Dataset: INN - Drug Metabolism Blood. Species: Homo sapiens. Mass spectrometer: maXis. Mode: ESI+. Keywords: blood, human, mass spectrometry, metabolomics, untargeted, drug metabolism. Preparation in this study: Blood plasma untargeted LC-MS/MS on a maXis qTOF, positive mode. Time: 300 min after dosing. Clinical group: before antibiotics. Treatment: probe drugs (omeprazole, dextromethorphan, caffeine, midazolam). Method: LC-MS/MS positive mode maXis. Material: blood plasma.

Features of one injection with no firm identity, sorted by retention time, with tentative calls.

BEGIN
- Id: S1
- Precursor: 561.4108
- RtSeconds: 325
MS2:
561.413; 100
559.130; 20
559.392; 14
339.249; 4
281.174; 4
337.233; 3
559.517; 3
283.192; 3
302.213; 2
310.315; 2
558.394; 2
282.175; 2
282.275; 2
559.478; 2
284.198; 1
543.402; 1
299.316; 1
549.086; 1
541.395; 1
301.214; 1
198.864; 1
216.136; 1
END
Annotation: Best ion formula, uncertain: C32H58NaO6+. A better scan would help confirm this.

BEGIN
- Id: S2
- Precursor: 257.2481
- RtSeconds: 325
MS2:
257.248; 100 C16H33O2+ precursor
103.075; 31 C5H11O2+ loss of C11H22
153.129; 14
85.101; 13 C6H13+ loss of C10H20O2
100.118; 10
107.087; 9 C8H11+ loss of C8H22O2
220.215; 9
153.165; 9 C11H21+ loss of C5H12O2
131.104; 7
111.118; 7 C8H15+ loss of C8H18O2
125.096; 7 C8H13O+ loss of C8H20O
97.064; 7 C6H9O+ loss of C10H24O
83.086; 6 C6H11+ loss of C10H22O2
177.165; 6 C13H21+ loss of C3H12O2
89.059; 6
112.081; 5
141.983; 5
125.128; 5
98.898; 4
END
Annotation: Likely formula C16H32O2 ([M+H]+, ion C16H33O2+). Confidence 0.87.
Possible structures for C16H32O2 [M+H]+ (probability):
- Methyl pentadecanoate, CCCCCCCCCCCCCCC(=O)OC (30%)
- not listed (70%)

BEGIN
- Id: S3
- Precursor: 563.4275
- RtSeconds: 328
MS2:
563.430; 100 C32H60NaO6+ precursor
339.251; 59
561.414; 18
340.250; 18
247.164; 11
310.313; 7
282.277; 5
560.535; 5
299.302; 5
327.333; 3
265.199; 2 C13H29O5+
283.292; 2
196.143; 2
560.411; 2
147.114; 2
447.296; 2
507.302; 2
293.248; 2
283.185; 2
560.137; 2
257.194; 2
279.226; 2
END
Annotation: Likely formula C32H60O6 ([M+Na]+, ion C32H60NaO6+). A better scan would help confirm this. Confidence 0.71.

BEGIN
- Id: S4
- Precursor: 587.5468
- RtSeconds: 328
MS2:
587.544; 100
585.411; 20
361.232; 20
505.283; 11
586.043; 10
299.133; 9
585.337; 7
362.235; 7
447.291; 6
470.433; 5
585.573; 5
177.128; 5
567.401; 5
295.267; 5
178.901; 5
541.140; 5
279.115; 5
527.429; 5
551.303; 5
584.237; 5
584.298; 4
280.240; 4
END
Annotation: Composition C36H72N2NaO2+; not identified further. This ion alone may not settle the call.

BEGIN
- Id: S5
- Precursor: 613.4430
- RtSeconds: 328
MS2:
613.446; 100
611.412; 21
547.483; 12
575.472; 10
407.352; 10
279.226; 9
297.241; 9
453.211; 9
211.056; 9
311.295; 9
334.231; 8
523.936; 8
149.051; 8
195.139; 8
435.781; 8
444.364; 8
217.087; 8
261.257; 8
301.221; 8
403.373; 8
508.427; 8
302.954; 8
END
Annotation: Best ion formula, uncertain: C38H61O6+. A better scan would help confirm this.

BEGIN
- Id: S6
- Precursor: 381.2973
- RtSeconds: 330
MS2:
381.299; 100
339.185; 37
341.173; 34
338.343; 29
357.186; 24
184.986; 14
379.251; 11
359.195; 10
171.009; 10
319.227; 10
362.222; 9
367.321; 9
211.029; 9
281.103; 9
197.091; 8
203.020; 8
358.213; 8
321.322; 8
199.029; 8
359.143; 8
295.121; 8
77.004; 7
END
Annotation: Best ion formula, uncertain: C21H42NaO4+. This ion alone may not settle the call. Much of the strong signal is not assigned to this ion.

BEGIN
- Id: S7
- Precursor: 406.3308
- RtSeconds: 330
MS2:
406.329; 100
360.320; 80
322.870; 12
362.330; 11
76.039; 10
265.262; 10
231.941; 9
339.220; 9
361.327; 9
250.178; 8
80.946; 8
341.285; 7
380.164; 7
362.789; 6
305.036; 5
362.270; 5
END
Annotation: Best ion formula, uncertain: C25H44NO3+. A better scan would help confirm this.

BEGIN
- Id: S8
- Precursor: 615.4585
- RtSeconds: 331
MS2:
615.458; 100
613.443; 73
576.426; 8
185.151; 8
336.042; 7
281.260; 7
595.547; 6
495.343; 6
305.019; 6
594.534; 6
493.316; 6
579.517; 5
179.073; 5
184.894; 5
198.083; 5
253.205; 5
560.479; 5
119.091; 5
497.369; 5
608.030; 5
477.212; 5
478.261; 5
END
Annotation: Best ion formula, uncertain: C36H64NaO6+. A better scan would help confirm this.

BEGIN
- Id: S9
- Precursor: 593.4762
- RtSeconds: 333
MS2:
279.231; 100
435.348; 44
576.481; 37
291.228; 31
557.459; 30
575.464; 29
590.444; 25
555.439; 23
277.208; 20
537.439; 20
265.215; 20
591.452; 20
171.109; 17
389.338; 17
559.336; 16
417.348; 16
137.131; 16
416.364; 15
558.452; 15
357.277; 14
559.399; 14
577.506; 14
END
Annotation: Composition C36H65O6+; not identified further. A better scan would help confirm this.

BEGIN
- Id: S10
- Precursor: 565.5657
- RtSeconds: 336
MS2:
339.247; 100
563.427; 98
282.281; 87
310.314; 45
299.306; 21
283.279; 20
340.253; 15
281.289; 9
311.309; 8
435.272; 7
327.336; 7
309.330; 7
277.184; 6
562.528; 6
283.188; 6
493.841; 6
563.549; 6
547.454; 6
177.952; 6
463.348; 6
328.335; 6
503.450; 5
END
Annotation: Composition C36H73N2O2+; not identified further. Much of the strong signal is not assigned to this ion.

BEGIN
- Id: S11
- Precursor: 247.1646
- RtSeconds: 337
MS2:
124.086; 100 C6H10N3+ loss of C6H9N3
247.168; 23 C12H19N6+ precursor
221.154; 13
206.142; 12 C10H16N5+ loss of C2H3N
194.130; 11
212.142; 10
191.007; 8
125.091; 7
225.100; 5
END
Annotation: Composition C12H19N6+; not identified further. A better scan would help confirm this. Confidence 0.93.

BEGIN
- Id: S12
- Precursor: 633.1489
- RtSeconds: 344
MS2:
633.149; 100 C27H30NaO16+ precursor
373.101; 8
357.066; 6
374.108; 5
288.005; 5
299.075; 5
344.021; 5
225.065; 4
226.059; 4
80.947; 4
354.939; 4
376.140; 4
629.285; 3
355.058; 3
286.803; 3
294.865; 3
372.109; 3
282.054; 3
419.333; 3
467.273; 3
335.151; 3 C18H23O6+
399.735; 3
END
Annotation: Best ion formula, uncertain: C27H30NaO16+. This ion alone may not settle the call. Confidence 0.71.

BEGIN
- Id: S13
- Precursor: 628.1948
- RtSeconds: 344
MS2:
371.099; 100 C16H19O10+
355.068; 85
223.064; 80
299.067; 34 C20H11O3+
224.066; 33
331.096; 31 C21H15O4+
372.099; 27
266.998; 20 C7H7O11+
429.083; 19 C14H21O15+ loss of C13H13NO
167.057; 18
225.071; 18
281.058; 18
359.028; 18
356.076; 17 C18H14NO7+
285.010; 16 C7H9O12+
207.028; 15 C10H7O5+
332.134; 15 C14H22NO8+
445.137; 15
343.105; 12 C15H19O9+
190.999; 12
344.030; 12 C5H14NO16+
332.106; 11 C24H14NO+
END
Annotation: Best ion formula, uncertain: C27H34NO16+. A better scan would help confirm this. Confidence 0.75.

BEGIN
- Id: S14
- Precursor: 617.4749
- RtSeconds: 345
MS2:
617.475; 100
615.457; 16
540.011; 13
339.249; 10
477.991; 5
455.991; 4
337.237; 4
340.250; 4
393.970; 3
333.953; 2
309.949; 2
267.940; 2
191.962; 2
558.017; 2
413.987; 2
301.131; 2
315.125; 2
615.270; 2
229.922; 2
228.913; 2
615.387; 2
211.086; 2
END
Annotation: Best ion formula, uncertain: C36H66NaO6+. A better scan would help confirm this.

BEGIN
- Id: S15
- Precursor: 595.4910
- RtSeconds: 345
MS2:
577.488; 100 C36H65O5+ loss of H2O
559.468; 83 C36H63O4+ loss of 2 H2O
593.478; 75
592.466; 64
435.352; 53 C27H47O4+ loss of C9H20O2
578.481; 47
279.232; 46 C18H31O2+
403.353; 39 C27H47O2+ loss of C9H20O4
560.474; 37
391.355; 36 C26H47O2+
436.352; 30
185.116; 27 C10H17O3+
263.238; 26 C18H31O+
392.361; 26
203.128; 25 C10H19O4+
575.474; 24
307.228; 21 C19H31O3+
557.463; 21
139.111; 20 C9H15O+
447.379; 19 C29H51O3+ loss of C7H16O3
277.211; 19
401.341; 18
END
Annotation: Best ion formula, uncertain: C36H67O6+. Confidence 0.78.

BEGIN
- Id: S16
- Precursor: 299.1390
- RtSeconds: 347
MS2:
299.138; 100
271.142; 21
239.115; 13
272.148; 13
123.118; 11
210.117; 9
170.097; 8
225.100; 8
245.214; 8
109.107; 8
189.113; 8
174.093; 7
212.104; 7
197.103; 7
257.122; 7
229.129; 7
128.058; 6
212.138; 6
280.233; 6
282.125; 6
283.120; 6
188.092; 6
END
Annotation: Best ion formula, uncertain: C17H19N2O3+. A better scan would help confirm this.

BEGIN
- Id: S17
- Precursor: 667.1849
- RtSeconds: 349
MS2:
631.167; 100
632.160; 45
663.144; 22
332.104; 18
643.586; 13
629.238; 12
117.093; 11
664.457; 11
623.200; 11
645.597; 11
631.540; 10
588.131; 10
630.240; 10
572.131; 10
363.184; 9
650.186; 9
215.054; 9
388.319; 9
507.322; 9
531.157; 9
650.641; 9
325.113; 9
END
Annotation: Precursor loses 2 H2O to 631.167, CO2 to 623.200. Fragments with one fitting formula: 117.093 C6H13O2+.

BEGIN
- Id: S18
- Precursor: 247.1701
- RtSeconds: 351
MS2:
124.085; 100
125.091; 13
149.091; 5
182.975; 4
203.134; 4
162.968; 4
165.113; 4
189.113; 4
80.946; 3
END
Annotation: Best ion formula, uncertain: C16H23O2+. A better scan would help confirm this. Much of the strong signal is not assigned to this ion.

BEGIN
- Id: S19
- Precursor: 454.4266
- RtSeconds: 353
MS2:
454.427; 100 C28H56NO3+ precursor
436.416; 96 C28H54NO2+ loss of H2O
437.421; 53
184.134; 46 C10H18NO2+
270.318; 28 C18H40N+ loss of C10H16O3
166.121; 27 C10H16NO+
138.128; 19 C9H16N+
413.269; 17
268.297; 14
235.873; 9
415.258; 8
429.003; 8
215.892; 8
301.143; 8
407.235; 8
95.088; 8
155.108; 7 C9H15O2+
185.133; 7 C14H17+
328.828; 7
395.384; 7 C26H51O2+ loss of C2H5NO
121.009; 7
396.041; 7
END
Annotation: [M+H]+ of C28H55NO3; a weak lead is 10-(octadecylamino)-10-oxodecanoic acid, CCCCCCCCCCCCCCCCCCNC(=O)CCCCCCCCC(=O)O or something close to it. Class: Fatty Acyls. Confidence 0.61.
Possible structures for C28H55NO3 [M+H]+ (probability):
- 10-(octadecylamino)-10-oxodecanoic acid, CCCCCCCCCCCCCCCCCCNC(=O)CCCCCCCCC(=O)O (61%)
- not listed (39%)

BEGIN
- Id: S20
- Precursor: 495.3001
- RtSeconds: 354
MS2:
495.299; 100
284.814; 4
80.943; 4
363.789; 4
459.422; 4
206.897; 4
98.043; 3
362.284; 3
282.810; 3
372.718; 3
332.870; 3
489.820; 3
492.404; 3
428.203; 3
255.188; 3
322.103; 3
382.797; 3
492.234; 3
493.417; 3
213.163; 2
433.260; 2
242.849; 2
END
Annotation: Composition C29H45NaO3P+; not identified further. This ion alone may not settle the call.

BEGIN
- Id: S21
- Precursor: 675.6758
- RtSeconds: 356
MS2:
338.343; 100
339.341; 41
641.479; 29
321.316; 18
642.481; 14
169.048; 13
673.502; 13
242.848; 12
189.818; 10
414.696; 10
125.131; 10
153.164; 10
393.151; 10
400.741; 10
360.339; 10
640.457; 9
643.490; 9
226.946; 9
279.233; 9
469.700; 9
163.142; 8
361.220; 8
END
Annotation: Composition C44H87N2O2+; not identified further. A better scan would help confirm this. Much of the strong signal is not assigned to this ion.

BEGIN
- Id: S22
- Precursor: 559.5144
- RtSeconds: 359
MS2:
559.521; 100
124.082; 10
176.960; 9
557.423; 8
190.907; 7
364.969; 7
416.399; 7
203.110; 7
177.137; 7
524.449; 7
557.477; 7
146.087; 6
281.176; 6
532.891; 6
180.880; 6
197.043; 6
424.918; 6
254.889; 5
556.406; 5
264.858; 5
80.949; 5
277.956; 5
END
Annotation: Best ion formula, uncertain: C34H68N2NaO2+. This ion alone may not settle the call.
